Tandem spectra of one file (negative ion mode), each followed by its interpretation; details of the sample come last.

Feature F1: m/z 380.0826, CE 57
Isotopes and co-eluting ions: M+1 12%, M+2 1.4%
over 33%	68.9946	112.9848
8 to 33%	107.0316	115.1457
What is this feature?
Likely Adenosine, Nc1ncnc2c1ncn2C1OC(CO)C(O)C1O (C10H13N5O4, [M+CF3COO]-). This ion alone may not settle the call. Estimated probability 0.73. Retention 1.8 min.
Assigned peaks: 68.9946 CF3-; 107.0316 C4H5F2O-; 112.9848 C2F3O2-

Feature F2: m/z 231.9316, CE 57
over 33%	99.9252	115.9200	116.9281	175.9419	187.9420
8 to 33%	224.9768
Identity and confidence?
Likely inorganic or metal-containing ion. Estimated probability 0.80. Retention 1.6 min.

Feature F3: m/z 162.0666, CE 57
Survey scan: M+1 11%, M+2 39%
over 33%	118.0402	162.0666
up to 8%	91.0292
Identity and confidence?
Ion formula probably C8H8N3O-. Estimated probability 0.72. Retention 1.7 min.
Assigned peaks: 91.0292 C5H3N2- (C3H5NO lost); 118.0402 C6H4N3- (C2H4O lost); 162.0666 precursor

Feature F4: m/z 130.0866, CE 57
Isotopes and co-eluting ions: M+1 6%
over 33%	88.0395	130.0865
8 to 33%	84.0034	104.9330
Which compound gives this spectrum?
Likely formula C6H13NO2 ([M-H]-, ion C6H12NO2-). Estimated probability 0.86. Retention 1.5 min.
Assigned peaks: 88.0395 C3H6NO2- (C3H6 lost); 130.0865 precursor

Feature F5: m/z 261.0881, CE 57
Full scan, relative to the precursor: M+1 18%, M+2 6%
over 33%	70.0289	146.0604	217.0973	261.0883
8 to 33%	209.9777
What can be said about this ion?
[M-H]- of C13H14N2O4; a weak lead is O=C(O)CC1NC(=O)C(Cc2ccccc2)NC1=O or something close to it. Class: Carboxylic acids and derivatives. Estimated probability 0.64. Retention 1.5 min.
Chance of each structure for C13H14N2O4 [M-H]-: O=C(O)CC1NC(=O)C(Cc2ccccc2)NC1=O: 64%; 6-amino-3-benzyl-1,4-oxazocane-2,5,8-trione, NC1CC(=O)OC(=O)C(Cc2ccccc2)NC1=O: 5%; none of these: 31%
Assigned peaks: 70.0289 C3H4NO-; 146.0604 C9H8NO-; 217.0973 C12H13N2O2- (CO2 lost); 261.0883 precursor

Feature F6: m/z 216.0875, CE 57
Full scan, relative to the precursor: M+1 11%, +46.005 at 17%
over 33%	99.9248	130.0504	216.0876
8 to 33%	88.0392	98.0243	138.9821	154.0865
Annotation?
Ion formula probably C9H14NO5-. Retention 1.5 min.

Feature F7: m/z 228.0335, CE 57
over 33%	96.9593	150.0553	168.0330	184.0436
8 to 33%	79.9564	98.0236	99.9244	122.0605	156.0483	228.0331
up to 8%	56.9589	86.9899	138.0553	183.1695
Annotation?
Likely formula C9H11NO4S ([M-H]-, ion C9H10NO4S-). Estimated probability 0.74. The spectrum may be mixed. Retention 1.6 min.
Assigned peaks: 86.9899 C3H3OS-; 96.9593 HO4S-; 98.0236 C4H4NO2-; 122.0605 C7H8NO-; 138.0553 C7H8NO2- (C2H2O2S lost); 150.0553 C8H8NO2- (CH2O2S lost); 156.0483 C7H10NOS- (C2O3 lost); 184.0436 C8H10NO2S- (CO2 lost); 228.0331 precursor

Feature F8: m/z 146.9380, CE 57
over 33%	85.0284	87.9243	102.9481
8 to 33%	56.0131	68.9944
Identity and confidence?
Probably not a sample metabolite as such: iron adduct ion, FeC2H3O4-. A better scan would help confirm this. Estimated probability 0.94. The spectrum may be mixed. Retention 1.6 min.

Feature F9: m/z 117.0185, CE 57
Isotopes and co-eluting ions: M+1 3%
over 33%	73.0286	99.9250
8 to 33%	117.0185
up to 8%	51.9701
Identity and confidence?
The ion is C4H5O4-. A better scan would help confirm this. Retention 1.8 min.

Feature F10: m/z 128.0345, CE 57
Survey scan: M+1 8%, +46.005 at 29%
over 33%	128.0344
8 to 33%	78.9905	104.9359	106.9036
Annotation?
Ion formula probably C5H6NO3-. Retention 1.9 min.

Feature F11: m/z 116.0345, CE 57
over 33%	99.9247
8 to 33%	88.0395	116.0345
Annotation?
The ion is C4H6NO3-. The spectrum may be mixed. Retention 1.6 min.

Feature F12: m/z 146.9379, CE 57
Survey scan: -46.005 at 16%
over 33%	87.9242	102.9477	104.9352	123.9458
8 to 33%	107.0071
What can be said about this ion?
Likely inorganic or metal-containing ion. Estimated probability 0.65. Retention 1.9 min.

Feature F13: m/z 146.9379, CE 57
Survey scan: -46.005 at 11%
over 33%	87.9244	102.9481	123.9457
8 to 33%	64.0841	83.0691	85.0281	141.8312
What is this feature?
Probably not a sample metabolite as such: iron adduct ion, FeC2H3O4-. Estimated probability 0.96. Retention 1.8 min.

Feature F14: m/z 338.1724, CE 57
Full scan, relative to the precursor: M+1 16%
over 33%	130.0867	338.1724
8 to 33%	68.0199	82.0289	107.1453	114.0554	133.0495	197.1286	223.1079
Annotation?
Likely formula C16H25N3O5 ([M-H]-, ion C16H24N3O5-). A better scan would help confirm this. Estimated probability 0.83. Retention 1.8 min.
Chance of each structure for C16H25N3O5 [M-H]-: CCC(C)C(NC(=O)C1CCCN1C(=O)C1CCC(=O)N1)C(=O)O (in silico): 6%; CC(C)CC(NC(=O)C1CCCN1C(=O)C1CCC(=O)N1)C(=O)O (in silico): 4%; none of these: 90%
Assigned peaks: 82.0289 C4H4NO-; 114.0554 C5H8NO2-; 130.0867 C6H12NO2-; 133.0495 C5H9O4-; 197.1286 C10H17N2O2-; 223.1079 C11H15N2O3-; 338.1724 precursor

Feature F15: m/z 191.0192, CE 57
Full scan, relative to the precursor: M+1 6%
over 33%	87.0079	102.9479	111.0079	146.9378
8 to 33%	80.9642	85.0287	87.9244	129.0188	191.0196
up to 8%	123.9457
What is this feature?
Likely Citric acid, O=C(O)CC(O)(CC(=O)O)C(=O)O (C6H8O7, [M-H]-). Class: Carboxylic acids and derivatives. Estimated probability 0.87. Retention 1.7 min.
Chance of each structure for C6H8O7 [M-H]-: Citric acid, O=C(O)CC(O)(CC(=O)O)C(=O)O: 87%; none of these: 13%
Assigned peaks: 85.0287 C4H5O2-; 87.0079 C3H3O3-; 111.0079 C5H3O3- (CH4O4 lost); 129.0188 C5H5O4- (CH2O3 lost); 191.0196 precursor

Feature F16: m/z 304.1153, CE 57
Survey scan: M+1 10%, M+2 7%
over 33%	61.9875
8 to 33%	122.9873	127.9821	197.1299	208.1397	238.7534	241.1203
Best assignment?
Ion formula probably C11H18N3O7-. Class: Carboxylic acids and derivatives. Estimated probability 0.70. Retention 1.6 min.
Assigned peaks: 197.1299 C10H17N2O2-

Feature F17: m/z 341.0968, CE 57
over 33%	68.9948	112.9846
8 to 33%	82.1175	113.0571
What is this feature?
[M+CF3COO]- of C10H16N2O4; probably Pyroglutamylvaline, CC(C)C(NC(=O)C1CCC(=O)N1)C(=O)O or a near isomer. Class: Carboxylic acids and derivatives. This ion alone may not settle the call. Estimated probability 0.79. Retention 1.9 min.
Assigned peaks: 68.9948 CF3-; 112.9846 C2F3O2-; 113.0571 C4H8F3-

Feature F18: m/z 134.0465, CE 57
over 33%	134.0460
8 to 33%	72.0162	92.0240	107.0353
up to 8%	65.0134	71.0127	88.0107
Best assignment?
The ion is C5H4N5-. A better scan would help confirm this. Estimated probability 0.98. The spectrum may be mixed. Retention 1.6 min.
Assigned peaks: 65.0134 C3HN2- (C2H3N3 lost); 92.0240 C4H2N3- (CH2N2 lost); 107.0353 C4H3N4- (HCN lost); 134.0460 precursor

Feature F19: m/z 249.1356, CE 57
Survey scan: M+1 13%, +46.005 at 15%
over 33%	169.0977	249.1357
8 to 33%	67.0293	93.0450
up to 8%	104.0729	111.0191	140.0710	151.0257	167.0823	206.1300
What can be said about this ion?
[M-H]- of C12H18N4O2; a weak lead is Cyclo(histidyl-leucyl), CC(C)CC1NC(=O)C(Cc2cnc[nH]2)NC1=O or something close to it. Class: Carboxylic acids and derivatives. Estimated probability 0.66. Retention 1.9 min.
Chance of each structure for C12H18N4O2 [M-H]-: Cyclo(histidyl-leucyl), CC(C)CC1NC(=O)C(Cc2cnc[nH]2)NC1=O: 66%; none of these: 34%
Assigned peaks: 67.0293 C3H3N2-; 93.0450 C5H5N2-; 111.0191 C4H3N2O2-; 140.0710 C7H10NO2-; 151.0257 C5H3N4O2- (C7H14 lost); 167.0823 C8H11N2O2- (C4H6N2 lost); 169.0977 C8H13N2O2- (C4H4N2 lost); 206.1300 C11H16N3O- (HNCO lost); 249.1357 precursor

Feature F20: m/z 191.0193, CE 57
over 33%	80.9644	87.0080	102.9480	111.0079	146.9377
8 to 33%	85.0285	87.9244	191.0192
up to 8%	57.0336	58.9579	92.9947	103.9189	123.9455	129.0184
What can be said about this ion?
Likely Citric acid, O=C(O)CC(O)(CC(=O)O)C(=O)O (C6H8O7, [M-H]-). Some main peaks are unassigned, so the spectrum may be mixed. The spectrum may be mixed. Retention 1.6 min.

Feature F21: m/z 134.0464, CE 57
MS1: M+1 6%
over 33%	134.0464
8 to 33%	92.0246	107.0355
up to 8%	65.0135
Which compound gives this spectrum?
Likely Adenine, Nc1nc[nH]c2ncnc1-2 (C5H5N5, [M-H]-). A better scan would help confirm this. Estimated probability 0.88. Retention 1.8 min.
Chance of each structure for C5H5N5 [M-H]-: Adenine, Nc1nc[nH]c2ncnc1-2: 88%; none of these: 12%
Assigned peaks: 65.0135 C3HN2- (C2H3N3 lost); 92.0246 C4H2N3- (CH2N2 lost); 107.0355 C4H3N4- (HCN lost); 134.0464 precursor

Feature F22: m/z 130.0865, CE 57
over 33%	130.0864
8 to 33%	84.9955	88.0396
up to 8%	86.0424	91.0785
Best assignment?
Likely formula C6H13NO2 ([M-H]-, ion C6H12NO2-). Retention 1.7 min.

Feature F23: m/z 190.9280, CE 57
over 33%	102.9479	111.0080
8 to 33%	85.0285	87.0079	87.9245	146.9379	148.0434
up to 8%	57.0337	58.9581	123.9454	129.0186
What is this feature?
Likely inorganic or metal-containing ion. Estimated probability 0.80. The spectrum may be mixed. Retention 1.8 min.

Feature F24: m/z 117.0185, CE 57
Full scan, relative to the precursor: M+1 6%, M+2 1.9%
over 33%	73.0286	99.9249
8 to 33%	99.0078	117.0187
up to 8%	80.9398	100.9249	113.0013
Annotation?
Likely Succinic acid, O=C(O)CCC(=O)O (C4H6O4, [M-H]-). Estimated probability 0.75. Retention 1.5 min.
Chance of each structure for C4H6O4 [M-H]-: Succinic acid, O=C(O)CCC(=O)O: 75%; none of these: 25%
Assigned peaks: 73.0286 C3H5O2- (CO2 lost); 99.0078 C4H3O3- (H2O lost); 117.0187 precursor

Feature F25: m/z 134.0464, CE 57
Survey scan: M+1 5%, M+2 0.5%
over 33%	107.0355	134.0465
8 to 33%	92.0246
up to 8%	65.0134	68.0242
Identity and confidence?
Tentatively Adenine, Nc1nc[nH]c2ncnc1-2 (C5H5N5, [M-H]-). A better scan would help confirm this. Estimated probability 0.61. Retention 1.7 min.
Chance of each structure for C5H5N5 [M-H]-: Adenine, Nc1nc[nH]c2ncnc1-2: 61%; none of these: 39%
Assigned peaks: 65.0134 C3HN2- (C2H3N3 lost); 92.0246 C4H2N3- (CH2N2 lost); 107.0355 C4H3N4- (HCN lost); 134.0465 precursor

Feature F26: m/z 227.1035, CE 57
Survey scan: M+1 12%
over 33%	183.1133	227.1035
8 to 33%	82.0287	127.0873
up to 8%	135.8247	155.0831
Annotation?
[M-H]- of C10H16N2O4; probably Pyroglutamylvaline, CC(C)C(NC(=O)C1CCC(=O)N1)C(=O)O or a near isomer. Class: Carboxylic acids and derivatives. Estimated probability 0.84. Retention 1.8 min.
Chance of each structure for C10H16N2O4 [M-H]-: Pyroglutamylvaline, CC(C)C(NC(=O)C1CCC(=O)N1)C(=O)O: 84%; 2-[(5-oxopyrrolidine-2-carbonyl)amino]pentanoic acid, CCCC(NC(=O)C1CCC(=O)N1)C(=O)O: 4%; none of these: 12%
Assigned peaks: 82.0287 C4H4NO-; 127.0873 C6H11N2O-; 155.0831 C7H11N2O2- (C3H4O2 lost); 183.1133 C9H15N2O2- (CO2 lost); 227.1035 precursor

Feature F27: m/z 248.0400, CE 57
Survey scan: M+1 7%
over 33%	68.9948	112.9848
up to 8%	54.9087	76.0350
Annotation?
Tentatively Adenine, Nc1nc[nH]c2ncnc1-2 (C5H5N5, [M+CF3COO]-). This ion alone may not settle the call. Estimated probability 0.61. Retention 1.6 min.
Assigned peaks: 68.9948 CF3-; 112.9848 C2F3O2-

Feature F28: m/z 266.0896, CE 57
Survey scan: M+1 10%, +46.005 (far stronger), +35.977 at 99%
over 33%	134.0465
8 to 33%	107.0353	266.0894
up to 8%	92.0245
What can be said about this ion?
Likely Adenosine, Nc1ncnc2c1ncn2C1OC(CO)C(O)C1O (C10H13N5O4, [M-H]-). Estimated probability 0.78. Retention 1.8 min.
Chance of each structure for C10H13N5O4 [M-H]-: Adenosine, Nc1ncnc2c1ncn2C1OC(CO)C(O)C1O: 78%; none of these: 22%
Assigned peaks: 92.0245 C4H2N3-; 134.0465 C5H4N5- deprotonated adenine; 266.0894 precursor

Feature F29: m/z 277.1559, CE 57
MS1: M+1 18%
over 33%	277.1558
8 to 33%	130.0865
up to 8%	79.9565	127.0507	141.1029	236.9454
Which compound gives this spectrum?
[M-H]- of C15H22N2O3; a weak lead is H-Phe-Leu-OH, CC(C)CC(NC(=O)C(N)Cc1ccccc1)C(=O)O or something close to it. Class: Carboxylic acids and derivatives. Estimated probability 0.59. Retention 1.9 min.
Chance of each structure for C15H22N2O3 [M-H]-: H-Phe-Leu-OH, CC(C)CC(NC(=O)C(N)Cc1ccccc1)C(=O)O: 15%; Phenylalanylisoleucine, CCC(C)C(NC(=O)C(N)Cc1ccccc1)C(=O)O: 13%; none of these: 72%
Assigned peaks: 127.0507 C5H7N2O2-; 130.0865 C6H12NO2-; 141.1029 C7H13N2O-; 277.1558 precursor

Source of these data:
Instrument: Thermo Q Exactive HF hybrid Orbitrap
Sample metadata: dose: 20 µM; medium: Brain Heart Infusion; run type: medium control; material: bacterial growth medium; treatment: Tamoxifen; sample source: bacterial growth media
Dataset: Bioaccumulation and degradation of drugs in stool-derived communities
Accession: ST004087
